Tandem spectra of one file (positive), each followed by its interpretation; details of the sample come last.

{"spectrum_id": "S1", "precursor_charge": "1+", "precursor": 455.4435, "data": [[455.439, 0.259], [437.434, 1.000, "C29H57O2+ (H2O lost)"], [419.356, 0.010], [410.267, 0.015], [399.244, 0.035], [396.237, 0.032], [383.374, 0.161], [351.265, 0.015], [323.244, 0.016], [234.126, 0.011], [223.240, 0.019], [180.024, 0.016]]}
Result: Best ion formula, uncertain: C29H59O3+. Confidence 0.78. Elutes at 59.4 min.
Possible structures for C29H58O3 [M+H]+ (probability): methyl 28-hydroxyoctacosanoate, COC(=O)CCCCCCCCCCCCCCCCCCCCCCCCCCCO: 0.17 | omega-hydroxynonacosanoic acid, O=C(O)CCCCCCCCCCCCCCCCCCCCCCCCCCCCO: 0.04 | none of these: 0.79

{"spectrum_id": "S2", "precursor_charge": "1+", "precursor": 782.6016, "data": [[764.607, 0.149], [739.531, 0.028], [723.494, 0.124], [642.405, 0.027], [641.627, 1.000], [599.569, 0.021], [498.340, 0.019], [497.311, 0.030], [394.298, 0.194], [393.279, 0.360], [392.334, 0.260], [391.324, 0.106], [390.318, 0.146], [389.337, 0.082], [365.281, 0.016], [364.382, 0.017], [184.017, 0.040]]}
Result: Best ion formula, uncertain: C45H85NO7P+. Elutes at 59.4 min.

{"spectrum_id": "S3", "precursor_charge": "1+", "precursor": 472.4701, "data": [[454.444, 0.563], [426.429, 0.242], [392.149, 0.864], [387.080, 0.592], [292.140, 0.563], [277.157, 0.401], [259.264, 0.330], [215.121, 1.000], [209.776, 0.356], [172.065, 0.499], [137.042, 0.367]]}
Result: Best ion formula, uncertain: C29H62NO3+. This scan alone may not settle the call. Elutes at 59.4 min.

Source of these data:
Organism: Mus musculus
Mass spectrometer: LTQ Orbitrap Velos
Sample metadata: treatment: West Nile virus E218A mutant; material: brain cortex; strain: C57BL/6J; method: LC-MS/MS lipidomics, positive mode, C18 150 mm; extract: MPLEx chloroform/methanol, lipid phase; time: 1 days
Data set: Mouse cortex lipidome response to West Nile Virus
